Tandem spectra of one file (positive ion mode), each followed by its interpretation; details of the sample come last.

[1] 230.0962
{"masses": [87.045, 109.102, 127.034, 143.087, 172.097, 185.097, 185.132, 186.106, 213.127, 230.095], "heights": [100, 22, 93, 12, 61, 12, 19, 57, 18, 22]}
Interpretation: The ion is C9H16N3O2S+. Eluted at 3.5 min.

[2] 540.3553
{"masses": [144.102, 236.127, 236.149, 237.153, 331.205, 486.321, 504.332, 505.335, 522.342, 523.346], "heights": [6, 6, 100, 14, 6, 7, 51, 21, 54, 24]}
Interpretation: Tentative composition C29H50NO8+. Eluted at 3.7 min.
Peaks: 144.102 = C7H14NO2+; 236.149 = C10H22NO5+; 486.321 = C29H44NO5+; 504.332 = C29H46NO6+; 522.342 = C29H48NO7+

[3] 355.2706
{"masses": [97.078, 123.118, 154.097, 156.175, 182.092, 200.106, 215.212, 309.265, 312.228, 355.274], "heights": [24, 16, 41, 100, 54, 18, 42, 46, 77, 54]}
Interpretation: Losses from the precursor: CH2O2 to 309.265. Fragments with one fitting formula: 156.175 C10H22N+, 154.097 C7H12N3O+. Tentative formulas, best first: C18H35N4O3+, score 0.48. Eluted at 3.7 min.

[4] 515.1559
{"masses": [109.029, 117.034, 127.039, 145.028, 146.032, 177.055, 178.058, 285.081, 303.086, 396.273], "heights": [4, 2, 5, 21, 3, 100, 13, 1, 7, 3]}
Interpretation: Ion C26H27O11+, likely [M+H]+ of C26H26O11; structure open. Class: Cinnamic acids and derivatives. Eluted at 3.7 min.
Structure candidates for C26H28O12 [M+H-H2O]+, most likely first: COc1cc(C=CC(=O)OC2C(O)C(O)C(O)C(OC(=O)C=Cc3ccc(O)c(OC)c3)C2O)ccc1O (0.09); COc1cc(C=CC(=O)OC2C(O)C(O)C(OC(=O)C=Cc3ccc(O)c(OC)c3)C(O)C2O)ccc1O (0.06); none of these (0.85)
Peaks: 109.029 = C6H5O2+; 127.039 = C6H7O3+; 145.028 = C9H5O2+; 177.055 = C10H9O3+; 303.086 = C16H15O6+

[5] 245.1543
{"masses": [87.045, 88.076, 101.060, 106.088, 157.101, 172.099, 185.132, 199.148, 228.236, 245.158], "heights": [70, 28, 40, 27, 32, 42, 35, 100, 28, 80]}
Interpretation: Losses from the precursor: CH2O2 to 199.148. Fragments with one fitting formula: 157.101 C12H13+, 101.060 C5H9O2+, 87.045 C4H7O2+. Eluted at 3.7 min.

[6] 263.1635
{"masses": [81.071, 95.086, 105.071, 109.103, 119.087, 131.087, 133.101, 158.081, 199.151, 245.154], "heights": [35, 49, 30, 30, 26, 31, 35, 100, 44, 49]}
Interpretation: Losses from the precursor: H2O to 245.154. Fragments with one fitting formula: 133.101 C10H13+, 95.086 C7H11+, 81.071 C6H9+. Eluted at 3.7 min.

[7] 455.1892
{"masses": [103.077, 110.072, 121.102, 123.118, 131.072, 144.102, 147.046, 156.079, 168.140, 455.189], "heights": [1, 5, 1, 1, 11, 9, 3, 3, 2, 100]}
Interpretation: Tentative composition C20H32NaO10+. Another ion of the same compound would help confirm this. Eluted at 3.7 min.

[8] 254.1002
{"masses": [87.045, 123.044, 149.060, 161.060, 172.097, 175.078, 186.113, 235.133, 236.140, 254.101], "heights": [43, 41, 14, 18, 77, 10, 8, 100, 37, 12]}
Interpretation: Ion C10H17NNaO5+, likely [M+Na]+ of C10H17NO5; structure open. Class: Carboxylic acids and derivatives. Another ion of the same compound would help confirm this. Eluted at 3.7 min.
Peaks: 87.045 = C4H7O2+; 123.044 = C7H7O2+; 149.060 = C9H9O2+; 161.060 = C10H9O2+; 172.097 = C8H14NO3+; 186.113 = C9H16NO3+; 254.101 = C10H17NNaO5+ (precursor)

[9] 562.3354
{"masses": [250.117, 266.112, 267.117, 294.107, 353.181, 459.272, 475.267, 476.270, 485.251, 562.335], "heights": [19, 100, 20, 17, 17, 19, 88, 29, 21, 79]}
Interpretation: Tentative formulas, best first: C29H49NNaO8+, score 0.15. Eluted at 3.8 min.

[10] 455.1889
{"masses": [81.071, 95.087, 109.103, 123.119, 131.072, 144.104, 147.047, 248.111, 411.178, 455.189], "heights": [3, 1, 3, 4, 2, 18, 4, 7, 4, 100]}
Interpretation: The ion is C20H32NaO10+. Another ion of the same compound would help confirm this. Eluted at 3.8 min.

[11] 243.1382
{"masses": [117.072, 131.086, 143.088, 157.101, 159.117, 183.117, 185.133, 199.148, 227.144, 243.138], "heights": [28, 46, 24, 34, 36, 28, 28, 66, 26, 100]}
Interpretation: Tentative composition C16H19O2+. May be an in-source fragment. Eluted at 3.8 min.

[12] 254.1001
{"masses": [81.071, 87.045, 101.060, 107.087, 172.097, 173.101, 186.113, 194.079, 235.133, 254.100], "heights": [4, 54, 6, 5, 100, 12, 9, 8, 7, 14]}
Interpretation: Tentatively 2-[acetyl(2-acetyloxyethyl)amino]ethyl acetate, CC(=O)OCCN(CCOC(C)=O)C(C)=O (C10H17NO5, [M+Na]+). Eluted at 3.9 min.
Structure candidates for C10H17NO5 [M+Na]+, most likely first: 2-[acetyl(2-acetyloxyethyl)amino]ethyl acetate, CC(=O)OCCN(CCOC(C)=O)C(C)=O (0.62); none of these (0.38)
Peaks: 87.045 = C4H7O2+; 101.060 = C5H9O2+; 172.097 = C8H14NO3+; 186.113 = C9H16NO3+; 194.079 = C8H13NNaO3+; 254.100 = C10H17NNaO5+ (precursor)

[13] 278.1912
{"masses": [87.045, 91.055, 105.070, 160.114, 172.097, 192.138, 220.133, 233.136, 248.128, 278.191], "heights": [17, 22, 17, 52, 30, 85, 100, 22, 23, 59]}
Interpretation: Tentative composition C20H24N+. This scan alone may not settle the call. Much of the strong signal is not assigned to this ion. Eluted at 3.9 min.

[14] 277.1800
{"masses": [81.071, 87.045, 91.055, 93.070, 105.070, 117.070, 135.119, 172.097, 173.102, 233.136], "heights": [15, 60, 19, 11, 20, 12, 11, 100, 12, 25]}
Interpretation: Fragments with one fitting formula: 117.070 C9H9+, 105.070 C8H9+, 93.070 C7H9+, 91.055 C7H7+, 87.045 C4H7O2+, 81.071 C6H9+. Often a marker: 91.055 (benzyl or tropylium); isomers are possible. Eluted at 3.9 min.

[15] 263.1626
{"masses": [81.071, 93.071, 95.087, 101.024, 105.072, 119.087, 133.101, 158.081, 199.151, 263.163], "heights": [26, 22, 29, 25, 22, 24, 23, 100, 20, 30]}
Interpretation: Fragments with one fitting formula: 133.101 C10H13+, 101.024 C4H5O3+. Eluted at 4.0 min.

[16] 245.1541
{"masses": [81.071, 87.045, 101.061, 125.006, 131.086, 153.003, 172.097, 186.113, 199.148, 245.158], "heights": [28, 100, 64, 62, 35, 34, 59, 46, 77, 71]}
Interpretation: Losses from the precursor: CH2O2 to 199.148. Fragments with one fitting formula: 131.086 C10H11+, 87.045 C4H7O2+, 81.071 C6H9+. Eluted at 4.0 min.

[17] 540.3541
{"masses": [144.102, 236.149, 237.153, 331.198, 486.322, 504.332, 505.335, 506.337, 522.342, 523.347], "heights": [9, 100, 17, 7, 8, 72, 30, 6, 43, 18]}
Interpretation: Tentative composition C29H50NO8+. Eluted at 4.0 min.
Peaks: 144.102 = C7H14NO2+; 236.149 = C10H22NO5+; 486.322 = C29H44NO5+; 504.332 = C29H46NO6+; 522.342 = C29H48NO7+

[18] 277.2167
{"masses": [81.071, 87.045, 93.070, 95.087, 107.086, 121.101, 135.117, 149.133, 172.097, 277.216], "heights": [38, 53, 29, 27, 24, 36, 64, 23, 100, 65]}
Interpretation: The ion is C18H29O2+. Eluted at 4.0 min.
Peaks: 87.045 = C4H7O2+; 93.070 = C7H9+; 107.086 = C8H11+; 135.117 = C10H15+; 149.133 = C11H17+; 277.216 = C18H29O2+ (precursor)

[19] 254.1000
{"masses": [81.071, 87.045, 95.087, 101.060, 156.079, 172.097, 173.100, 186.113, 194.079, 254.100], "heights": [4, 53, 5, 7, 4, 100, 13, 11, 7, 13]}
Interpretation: Tentatively 2-[acetyl(2-acetyloxyethyl)amino]ethyl acetate, CC(=O)OCCN(CCOC(C)=O)C(C)=O (C10H17NO5, [M+Na]+). Eluted at 4.0 min.
Structure candidates for C10H17NO5 [M+Na]+, most likely first: 2-[acetyl(2-acetyloxyethyl)amino]ethyl acetate, CC(=O)OCCN(CCOC(C)=O)C(C)=O (0.63); none of these (0.37)
Peaks: 87.045 = C4H7O2+; 101.060 = C5H9O2+; 172.097 = C8H14NO3+; 186.113 = C9H16NO3+; 194.079 = C8H13NNaO3+; 254.100 = C10H17NNaO5+ (precursor)

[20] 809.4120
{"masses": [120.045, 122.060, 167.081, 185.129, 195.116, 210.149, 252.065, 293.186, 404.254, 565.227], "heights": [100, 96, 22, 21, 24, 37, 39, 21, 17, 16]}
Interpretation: Fragments with one fitting formula: 122.060 C7H8NO+. Eluted at 4.0 min.

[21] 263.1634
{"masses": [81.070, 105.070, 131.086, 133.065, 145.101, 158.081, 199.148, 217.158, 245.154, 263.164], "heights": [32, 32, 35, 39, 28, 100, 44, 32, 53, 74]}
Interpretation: The ion is C16H23O3+. Eluted at 4.1 min.

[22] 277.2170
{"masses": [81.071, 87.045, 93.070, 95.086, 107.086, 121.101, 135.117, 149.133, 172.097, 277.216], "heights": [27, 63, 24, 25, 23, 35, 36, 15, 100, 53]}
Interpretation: The ion is C18H29O2+. This scan alone may not settle the call. Eluted at 4.1 min.
Peaks: 81.071 = C6H9+; 87.045 = C4H7O2+; 93.070 = C7H9+; 95.086 = C7H11+; 107.086 = C8H11+; 135.117 = C10H15+; 149.133 = C11H17+; 277.216 = C18H29O2+ (precursor)

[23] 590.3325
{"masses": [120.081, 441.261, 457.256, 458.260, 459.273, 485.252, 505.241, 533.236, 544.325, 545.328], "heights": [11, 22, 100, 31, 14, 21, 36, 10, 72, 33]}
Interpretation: Fragments with one fitting formula: 120.081 C8H10N+. Tentative formulas, best first: C25H53NO12P+, score 0.08. Eluted at 4.1 min.

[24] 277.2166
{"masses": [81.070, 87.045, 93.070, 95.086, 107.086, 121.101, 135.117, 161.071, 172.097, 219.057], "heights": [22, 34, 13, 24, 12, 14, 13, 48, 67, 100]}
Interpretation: Tentative composition C18H29O2+. Much of the strong signal is not assigned to this ion. Eluted at 4.2 min.

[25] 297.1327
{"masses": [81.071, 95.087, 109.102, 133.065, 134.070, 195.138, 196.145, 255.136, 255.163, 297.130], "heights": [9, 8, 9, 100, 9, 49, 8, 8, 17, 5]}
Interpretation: Ion C15H21O6+, likely [M+H]+ of C15H20O6; structure open. Eluted at 4.2 min.
Peaks: 81.071 = C6H9+; 109.102 = C8H13+; 133.065 = C9H9O+; 195.138 = C12H19O2+

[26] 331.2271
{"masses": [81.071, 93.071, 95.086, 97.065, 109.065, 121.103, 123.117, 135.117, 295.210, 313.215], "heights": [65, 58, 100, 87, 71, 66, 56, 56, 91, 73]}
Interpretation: Fragments with one fitting formula: 135.117 C10H15+, 109.065 C7H9O+, 97.065 C6H9O+, 95.086 C7H11+, 93.071 C7H9+, 81.071 C6H9+. Eluted at 4.2 min.

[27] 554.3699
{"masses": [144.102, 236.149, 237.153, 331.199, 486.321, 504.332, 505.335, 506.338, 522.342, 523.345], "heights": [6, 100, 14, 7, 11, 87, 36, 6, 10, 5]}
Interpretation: Tentative composition C30H52NO8+. The call may need more than this one scan. Eluted at 4.2 min.
Peaks: 144.102 = C7H14NO2+; 236.149 = C10H22NO5+; 486.321 = C29H44NO5+; 504.332 = C29H46NO6+; 522.342 = C29H48NO7+

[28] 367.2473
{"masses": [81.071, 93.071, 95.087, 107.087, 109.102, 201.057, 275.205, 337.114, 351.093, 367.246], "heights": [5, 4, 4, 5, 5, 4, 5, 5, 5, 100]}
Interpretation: Unknown. Eluted at 4.3 min.

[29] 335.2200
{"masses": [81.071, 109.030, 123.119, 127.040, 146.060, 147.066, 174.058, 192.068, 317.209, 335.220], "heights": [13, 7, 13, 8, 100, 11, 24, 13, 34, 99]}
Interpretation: Tentative composition C18H32NaO4+. This scan alone may not settle the call. Eluted at 4.3 min.

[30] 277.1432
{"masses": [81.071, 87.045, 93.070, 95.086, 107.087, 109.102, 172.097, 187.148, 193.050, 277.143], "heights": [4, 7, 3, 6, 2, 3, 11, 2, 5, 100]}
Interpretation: Tentative composition C16H21O4+. The call may need more than this one scan. Eluted at 4.3 min.
Peaks: 81.071 = C6H9+; 87.045 = C4H7O2+; 93.070 = C7H9+; 95.086 = C7H11+; 109.102 = C8H13+; 187.148 = C14H19+; 193.050 = C10H9O4+; 277.143 = C16H21O4+ (precursor)

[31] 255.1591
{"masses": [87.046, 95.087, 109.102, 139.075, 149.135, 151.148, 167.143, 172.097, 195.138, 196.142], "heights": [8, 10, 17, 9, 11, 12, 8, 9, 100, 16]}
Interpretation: Tentative composition C14H23O4+. This scan alone may not settle the call. Eluted at 4.3 min.
Peaks: 109.102 = C8H13+; 139.075 = C8H11O2+; 151.148 = C11H19+; 167.143 = C11H19O+; 195.138 = C12H19O2+

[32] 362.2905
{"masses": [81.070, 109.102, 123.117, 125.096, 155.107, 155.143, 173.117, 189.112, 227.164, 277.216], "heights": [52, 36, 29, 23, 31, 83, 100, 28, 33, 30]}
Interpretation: A weak lead: FA 19:1;O3, C19H36O5, [M+NH4]+. Eluted at 4.3 min.
Peaks: 81.070 = C6H9+; 109.102 = C8H13+; 125.096 = C8H13O+; 155.107 = C9H15O2+; 155.143 = C10H19O+; 173.117 = C9H17O3+; 189.112 = C9H17O4+; 277.216 = C18H29O2+

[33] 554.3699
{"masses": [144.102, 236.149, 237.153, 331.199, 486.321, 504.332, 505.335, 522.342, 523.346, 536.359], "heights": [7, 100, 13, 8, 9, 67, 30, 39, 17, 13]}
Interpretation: Losses from the precursor: H2O to 536.359. Tentative formulas, best first: C30H52NO8+, score 0.79. Top candidate: [M+H]+ of C30H51NO8. If C30H52NO8+: fragments: 536.359 C30H50NO7+, 522.342 C29H48NO7+, 504.332 C29H46NO6+, 486.321 C29H44NO5+, 236.149 C10H22NO5+, 144.102 C7H14NO2+. Eluted at 4.3 min.

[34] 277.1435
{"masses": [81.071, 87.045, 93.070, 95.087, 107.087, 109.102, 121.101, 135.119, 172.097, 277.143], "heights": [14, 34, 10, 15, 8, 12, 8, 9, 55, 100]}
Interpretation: Tentative composition C16H21O4+. The call may need more than this one scan. Eluted at 4.4 min.

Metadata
Species: Zea mays
Acquired on: Q-Exactive
Sample: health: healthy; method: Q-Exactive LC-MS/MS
Project: 3D-Maize I
